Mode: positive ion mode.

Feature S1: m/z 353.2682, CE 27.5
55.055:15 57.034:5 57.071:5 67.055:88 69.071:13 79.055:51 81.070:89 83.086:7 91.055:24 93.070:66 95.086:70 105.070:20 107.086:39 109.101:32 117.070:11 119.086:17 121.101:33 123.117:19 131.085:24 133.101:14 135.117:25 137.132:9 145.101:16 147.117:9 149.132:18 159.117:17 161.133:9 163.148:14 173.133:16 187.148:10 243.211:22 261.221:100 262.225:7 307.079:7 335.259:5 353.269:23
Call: A weak lead: MG 18:3, C21H36O4, [M+H]+. Confidence 0.57.
Annotated peaks: 55.055 = C4H7+; 57.034 = C3H5O+; 57.071 = C4H9+; 67.055 = C5H7+; 69.071 = C5H9+; 79.055 = C6H7+; 81.070 = C6H9+; 83.086 = C6H11+; 91.055 = C7H7+; 93.070 = C7H9+; 95.086 = C7H11+; 105.070 = C8H9+; 107.086 = C8H11+; 109.101 = C8H13+; 117.070 = C9H9+; 119.086 = C9H11+; 121.101 = C9H13+; 123.117 = C9H15+; 131.085 = C10H11+; 133.101 = C10H13+; 135.117 = C10H15+; 137.132 = C10H17+; 145.101 = C11H13+; 147.117 = C11H15+; 149.132 = C11H17+; 159.117 = C12H15+; 161.133 = C12H17+; 163.148 = C12H19+; 173.133 = C13H17+; 187.148 = C14H19+; 243.211 = C18H27+; 261.221 = C18H29O+; 335.259 = C21H35O3+; 353.269 = precursor

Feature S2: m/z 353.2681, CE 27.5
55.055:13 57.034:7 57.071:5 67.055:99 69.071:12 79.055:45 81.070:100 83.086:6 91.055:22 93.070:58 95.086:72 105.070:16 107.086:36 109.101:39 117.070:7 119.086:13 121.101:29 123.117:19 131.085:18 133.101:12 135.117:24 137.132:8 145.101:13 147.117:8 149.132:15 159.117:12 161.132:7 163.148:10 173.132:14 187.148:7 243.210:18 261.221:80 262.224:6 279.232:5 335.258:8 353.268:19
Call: A weak lead: MG 18:3, C21H36O4, [M+H]+. Confidence 0.57.
Annotated peaks: 55.055 = C4H7+; 57.034 = C3H5O+; 57.071 = C4H9+; 67.055 = C5H7+; 69.071 = C5H9+; 79.055 = C6H7+; 81.070 = C6H9+; 83.086 = C6H11+; 91.055 = C7H7+; 93.070 = C7H9+; 95.086 = C7H11+; 105.070 = C8H9+; 107.086 = C8H11+; 109.101 = C8H13+; 117.070 = C9H9+; 119.086 = C9H11+; 121.101 = C9H13+; 123.117 = C9H15+; 131.085 = C10H11+; 133.101 = C10H13+; 135.117 = C10H15+; 137.132 = C10H17+; 145.101 = C11H13+; 147.117 = C11H15+; 149.132 = C11H17+; 159.117 = C12H15+; 161.132 = C12H17+; 163.148 = C12H19+; 173.132 = C13H17+; 187.148 = C14H19+; 243.210 = C18H27+; 261.221 = C18H29O+; 279.232 = C18H31O2+; 335.258 = C21H35O3+; 353.268 = precursor

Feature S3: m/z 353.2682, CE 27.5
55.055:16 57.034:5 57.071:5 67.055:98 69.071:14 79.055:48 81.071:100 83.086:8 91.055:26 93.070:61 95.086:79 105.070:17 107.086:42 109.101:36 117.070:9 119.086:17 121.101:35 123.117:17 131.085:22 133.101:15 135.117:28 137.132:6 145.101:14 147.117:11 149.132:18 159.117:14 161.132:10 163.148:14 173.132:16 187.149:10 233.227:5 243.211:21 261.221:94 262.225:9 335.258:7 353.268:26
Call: A weak lead: MG 18:3, C21H36O4, [M+H]+. Confidence 0.57.
Annotated peaks: 55.055 = C4H7+; 57.034 = C3H5O+; 57.071 = C4H9+; 67.055 = C5H7+; 69.071 = C5H9+; 79.055 = C6H7+; 81.071 = C6H9+; 83.086 = C6H11+; 91.055 = C7H7+; 93.070 = C7H9+; 95.086 = C7H11+; 105.070 = C8H9+; 107.086 = C8H11+; 109.101 = C8H13+; 117.070 = C9H9+; 119.086 = C9H11+; 121.101 = C9H13+; 123.117 = C9H15+; 131.085 = C10H11+; 133.101 = C10H13+; 135.117 = C10H15+; 137.132 = C10H17+; 145.101 = C11H13+; 147.117 = C11H15+; 149.132 = C11H17+; 159.117 = C12H15+; 161.132 = C12H17+; 163.148 = C12H19+; 173.132 = C13H17+; 187.149 = C14H19+; 233.227 = C17H29+; 243.211 = C18H27+; 261.221 = C18H29O+; 335.258 = C21H35O3+; 353.268 = precursor

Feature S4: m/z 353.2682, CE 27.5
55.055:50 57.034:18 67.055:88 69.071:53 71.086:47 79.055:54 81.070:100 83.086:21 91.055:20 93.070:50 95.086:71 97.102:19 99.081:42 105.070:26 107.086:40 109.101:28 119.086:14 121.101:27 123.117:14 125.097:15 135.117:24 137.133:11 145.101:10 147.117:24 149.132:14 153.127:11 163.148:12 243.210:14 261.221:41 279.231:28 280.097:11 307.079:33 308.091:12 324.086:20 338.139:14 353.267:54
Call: A weak lead: MG 18:3, C21H36O4, [M+H]+. Confidence 0.55.
Annotated peaks: 55.055 = C4H7+; 57.034 = C3H5O+; 67.055 = C5H7+; 69.071 = C5H9+; 71.086 = C5H11+; 79.055 = C6H7+; 81.070 = C6H9+; 83.086 = C6H11+; 91.055 = C7H7+; 93.070 = C7H9+; 95.086 = C7H11+; 97.102 = C7H13+; 99.081 = C6H11O+; 105.070 = C8H9+; 107.086 = C8H11+; 109.101 = C8H13+; 119.086 = C9H11+; 121.101 = C9H13+; 123.117 = C9H15+; 125.097 = C8H13O+; 135.117 = C10H15+; 137.133 = C10H17+; 145.101 = C11H13+; 147.117 = C11H15+; 149.132 = C11H17+; 153.127 = C10H17O+; 163.148 = C12H19+; 243.210 = C18H27+; 261.221 = C18H29O+; 279.231 = C18H31O2+; 353.267 = precursor

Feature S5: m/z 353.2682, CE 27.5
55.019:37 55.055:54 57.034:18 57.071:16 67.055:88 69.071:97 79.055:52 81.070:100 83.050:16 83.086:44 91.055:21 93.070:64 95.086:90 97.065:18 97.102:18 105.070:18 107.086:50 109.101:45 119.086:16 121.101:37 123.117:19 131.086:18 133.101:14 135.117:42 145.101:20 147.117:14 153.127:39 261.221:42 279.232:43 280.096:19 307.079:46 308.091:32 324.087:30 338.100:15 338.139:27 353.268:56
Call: A weak lead: MG 18:2;O, C21H38O5, [M+H-H2O]+. Confidence 0.51.
Annotated peaks: 55.019 = C3H3O+; 55.055 = C4H7+; 57.034 = C3H5O+; 57.071 = C4H9+; 67.055 = C5H7+; 69.071 = C5H9+; 79.055 = C6H7+; 81.070 = C6H9+; 83.050 = C5H7O+; 83.086 = C6H11+; 91.055 = C7H7+; 93.070 = C7H9+; 95.086 = C7H11+; 97.065 = C6H9O+; 97.102 = C7H13+; 105.070 = C8H9+; 107.086 = C8H11+; 109.101 = C8H13+; 119.086 = C9H11+; 121.101 = C9H13+; 123.117 = C9H15+; 131.086 = C10H11+; 133.101 = C10H13+; 135.117 = C10H15+; 145.101 = C11H13+; 147.117 = C11H15+; 153.127 = C10H17O+; 261.221 = C18H29O+; 279.232 = C18H31O2+; 353.268 = precursor

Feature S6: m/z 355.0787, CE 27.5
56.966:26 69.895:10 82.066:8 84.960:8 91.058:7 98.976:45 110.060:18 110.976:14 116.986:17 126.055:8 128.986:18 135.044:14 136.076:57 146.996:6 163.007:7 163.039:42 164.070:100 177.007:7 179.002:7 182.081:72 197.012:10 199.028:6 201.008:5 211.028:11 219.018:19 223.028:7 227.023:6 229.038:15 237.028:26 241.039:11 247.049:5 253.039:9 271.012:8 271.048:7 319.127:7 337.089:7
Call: Small ions: 136.076 C8H10NO+, 126.055 C6H8NO2+, 110.060 C6H8NO+, 82.066 C5H8N+. Possible markers: 136.076 (tyrosine immonium). No formula scored well. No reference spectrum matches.

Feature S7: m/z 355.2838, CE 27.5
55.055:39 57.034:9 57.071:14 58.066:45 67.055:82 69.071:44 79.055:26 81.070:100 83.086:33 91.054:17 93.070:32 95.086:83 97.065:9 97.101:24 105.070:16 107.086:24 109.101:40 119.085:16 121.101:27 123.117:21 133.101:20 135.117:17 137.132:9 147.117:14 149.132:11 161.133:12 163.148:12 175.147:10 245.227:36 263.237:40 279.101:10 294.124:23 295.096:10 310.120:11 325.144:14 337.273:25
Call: C21H39O4+; most likely C21H38O4 as [M+H]+. No structure assigned. Confidence 0.95.
Annotated peaks: 55.055 = C4H7+; 57.034 = C3H5O+; 57.071 = C4H9+; 67.055 = C5H7+; 69.071 = C5H9+; 79.055 = C6H7+; 81.070 = C6H9+; 83.086 = C6H11+; 91.054 = C7H7+; 93.070 = C7H9+; 95.086 = C7H11+; 97.065 = C6H9O+; 97.101 = C7H13+; 105.070 = C8H9+; 107.086 = C8H11+; 109.101 = C8H13+; 119.085 = C9H11+; 121.101 = C9H13+; 123.117 = C9H15+; 133.101 = C10H13+; 135.117 = C10H15+; 137.132 = C10H17+; 147.117 = C11H15+; 149.132 = C11H17+; 161.133 = C12H17+; 163.148 = C12H19+; 245.227 = C18H29+; 263.237 = C18H31O+; 337.273 = C21H37O3+

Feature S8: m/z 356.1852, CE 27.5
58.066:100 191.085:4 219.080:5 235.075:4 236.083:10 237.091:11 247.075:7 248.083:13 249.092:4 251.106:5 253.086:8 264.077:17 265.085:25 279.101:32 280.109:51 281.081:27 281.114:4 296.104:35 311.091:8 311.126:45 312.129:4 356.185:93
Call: Tentatively COc1cc2c(cc1OC)-c1c(O)c(OC)cc3c1C(C2)[N+](C)(C)CC3 or a related isomer (C21H26NO4, [M]+). Confidence 0.52.
Annotated peaks: 58.066 = C3H8N+; 236.083 = C16H12O2+•; 237.091 = C16H13O2+; 251.106 = C17H15O2+; 253.086 = C16H13O3+; 279.101 = C18H15O3+; 280.109 = C18H16O3+•; 296.104 = C18H16O4+•; 356.185 = precursor
Ranked candidates for C21H26NO4 [M]+: Xanthoplanine, COc1cc2c(cc1O)CC1c3c(cc(OC)c(OC)c3-2)CC[N+]1(C)C, p=0.21; Menisperine, COc1ccc2c(c1O)-c1c(OC)c(OC)cc3c1C(C2)[N+](C)(C)CC3, p=0.16; COc1cc2c(cc1OC)-c1c(O)c(OC)cc3c1C(C2)[N+](C)(C)CC3, p=0.06; N-Methylcorydine, COc1cc2c3c(c1O)-c1c(ccc(OC)c1OC)CC3[N+](C)(C)CC2, p=0.06; COc1ccc2c(c1O)-c1c(OC)c(OC)cc3c1C(C2)C[N+](C)(C)C3, p=0.03; none of these, p=0.48

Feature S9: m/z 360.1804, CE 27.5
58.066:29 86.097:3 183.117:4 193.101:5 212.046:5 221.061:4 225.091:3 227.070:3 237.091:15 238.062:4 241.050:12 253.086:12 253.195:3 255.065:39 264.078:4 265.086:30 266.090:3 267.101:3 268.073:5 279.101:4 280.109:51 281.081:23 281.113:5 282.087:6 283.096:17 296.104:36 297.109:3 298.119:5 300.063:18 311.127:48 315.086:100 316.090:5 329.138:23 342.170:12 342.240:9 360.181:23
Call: Tentative composition C20H26NO5+. Confidence 0.83.
Annotated peaks: 58.066 = C3H8N+; 193.101 = C15H13+; 265.086 = C17H13O3+; 279.101 = C18H15O3+; 280.109 = C18H16O3+•; 283.096 = C17H15O4+; 296.104 = C18H16O4+•; 311.127 = C19H19O4+; 329.138 = C19H21O5+; 342.170 = C20H24NO4+; 360.181 = precursor

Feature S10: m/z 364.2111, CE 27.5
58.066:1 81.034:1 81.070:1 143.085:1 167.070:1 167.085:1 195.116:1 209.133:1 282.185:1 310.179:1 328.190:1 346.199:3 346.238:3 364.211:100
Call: Tentative composition C20H30NO5+. Confidence 0.73.
Annotated peaks: 58.066 = C3H8N+; 81.034 = C5H5O+; 81.070 = C6H9+; 143.085 = C11H11+; 167.070 = C9H11O3+; 167.085 = C13H11+; 195.116 = C15H15+; 282.185 = C19H24NO+; 310.179 = C17H26O5+•; 328.190 = C20H26NO3+; 364.211 = precursor

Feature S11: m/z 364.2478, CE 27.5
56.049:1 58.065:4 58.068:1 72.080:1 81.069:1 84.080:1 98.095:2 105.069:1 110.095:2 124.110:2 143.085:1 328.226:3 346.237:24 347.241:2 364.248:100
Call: C21H34NO4+; most likely C21H33NO4 as [M+H]+. No structure assigned. Confidence 0.79.
Annotated peaks: 58.065 = C3H8N+; 72.080 = C4H10N+; 143.085 = C11H11+; 328.226 = C21H30NO2+; 346.237 = C21H32NO3+; 364.248 = precursor
Ranked candidates for C21H33NO4 [M+H]+: Cardiopetalidine, CCN1CC2(C)CCC(O)C34C5CC6CCC(O)(C5C6O)C(O)(CC23)C14, p=0.14; CCN1CC2(C)CCC(O)C34C5CC6C(O)CC(O)(C(CC23)C14)C5C6O, p=0.11; CCN1CC2(C)CCC(O)C34C1C(CC23)C1(O)CC2(OC)CC4C21CO, p=0.03; none of these, p=0.72

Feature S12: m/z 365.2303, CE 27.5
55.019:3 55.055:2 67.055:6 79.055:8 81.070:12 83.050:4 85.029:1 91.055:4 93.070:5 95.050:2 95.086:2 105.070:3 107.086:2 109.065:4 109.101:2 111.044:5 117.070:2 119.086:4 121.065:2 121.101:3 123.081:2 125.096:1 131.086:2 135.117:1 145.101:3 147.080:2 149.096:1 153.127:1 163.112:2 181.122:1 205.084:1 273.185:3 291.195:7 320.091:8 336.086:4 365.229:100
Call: Small ions: 163.112 C11H15O+, 145.101 C11H13+, 135.117 C10H15+, 131.086 C10H11+, 123.081 C8H11O+, 121.101 C9H13+, 121.065 C8H9O+, 119.086 C9H11+, 117.070 C9H9+, 111.044 C6H7O2+, 109.101 C8H13+, 109.065 C7H9O+, 107.086 C8H11+, 105.070 C8H9+, 95.086 C7H11+, 95.050 C6H7O+, 93.070 C7H9+, 91.055 C7H7+, 85.029 C4H5O2+, 83.050 C5H7O+, 81.070 C6H9+, 79.055 C6H7+, 67.055 C5H7+, 55.055 C4H7+, 55.019 C3H3O+. Possible markers: 91.055 (benzyl or tropylium). No formula scored well. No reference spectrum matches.

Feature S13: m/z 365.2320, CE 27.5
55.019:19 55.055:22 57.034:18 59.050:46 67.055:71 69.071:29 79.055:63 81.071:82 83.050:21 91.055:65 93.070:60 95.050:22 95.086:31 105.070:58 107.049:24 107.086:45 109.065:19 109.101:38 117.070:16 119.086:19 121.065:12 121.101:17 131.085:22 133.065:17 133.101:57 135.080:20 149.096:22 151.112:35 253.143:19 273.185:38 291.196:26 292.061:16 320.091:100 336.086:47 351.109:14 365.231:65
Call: Ion formula C21H33O5+; adduct and structure open. Confidence 1.00.
Annotated peaks: 55.019 = C3H3O+; 55.055 = C4H7+; 57.034 = C3H5O+; 59.050 = C3H7O+; 67.055 = C5H7+; 69.071 = C5H9+; 79.055 = C6H7+; 81.071 = C6H9+; 83.050 = C5H7O+; 91.055 = C7H7+; 93.070 = C7H9+; 95.050 = C6H7O+; 95.086 = C7H11+; 105.070 = C8H9+; 107.049 = C7H7O+; 107.086 = C8H11+; 109.065 = C7H9O+; 109.101 = C8H13+; 117.070 = C9H9+; 119.086 = C9H11+; 121.065 = C8H9O+; 121.101 = C9H13+; 131.085 = C10H11+; 133.065 = C9H9O+; 133.101 = C10H13+; 135.080 = C9H11O+; 149.096 = C10H13O+; 151.112 = C10H15O+; 253.143 = C14H21O4+; 273.185 = C18H25O2+; 291.196 = C18H27O3+; 365.231 = precursor

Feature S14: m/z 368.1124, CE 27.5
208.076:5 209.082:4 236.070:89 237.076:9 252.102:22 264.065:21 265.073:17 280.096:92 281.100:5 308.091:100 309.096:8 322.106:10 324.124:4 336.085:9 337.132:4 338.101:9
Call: C20H18NO6+; most likely C20H17NO6 as [M+H]+. No structure assigned. Confidence 0.86.
Annotated peaks: 208.076 = C14H10NO+; 236.070 = C15H10NO2+; 252.102 = C16H14NO2+; 264.065 = C16H10NO3+; 265.073 = C16H11NO3+•; 280.096 = C17H14NO3+; 308.091 = C18H14NO4+; 338.101 = C19H16NO5+

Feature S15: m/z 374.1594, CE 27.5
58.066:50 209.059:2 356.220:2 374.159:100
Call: Tentative composition C20H24NO6+. Confidence 0.70.
Annotated peaks: 58.066 = C3H8N+; 209.059 = C14H9O2+; 374.159 = precursor
Ranked candidates for C20H23NO6 [M+H]+: COC(=O)CC1(CCN(C)C)OC(=O)c2c1ccc1ccc(OC)c(O)c21, p=0.34; COC(=O)CC1OC(=O)c2c1ccc1c(CCN(C)C)cc(OC)c(O)c21, p=0.07; none of these, p=0.59

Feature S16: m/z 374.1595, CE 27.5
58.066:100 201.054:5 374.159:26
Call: Tentatively COC(=O)CC1(CCN(C)C)OC(=O)c2c1ccc1ccc(OC)c(O)c21 or a related isomer (C20H23NO6, [M+H]+). Confidence 0.51.
Annotated peaks: 58.066 = C3H8N+; 201.054 = C12H9O3+; 374.159 = precursor
Ranked candidates for C20H23NO6 [M+H]+: COC(=O)CC1(CCN(C)C)OC(=O)c2c1ccc1ccc(OC)c(O)c21, p=0.41; COC(=O)CC1OC(=O)c2c1ccc1c(CCN(C)C)cc(OC)c(O)c21, p=0.08; none of these, p=0.51

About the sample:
Study organism: Aconitum carmichaelii
Instrument: Q Exactive
Title: Reference metabolome of Aconitum carmichaelii, several tissues, redundant spectra removed
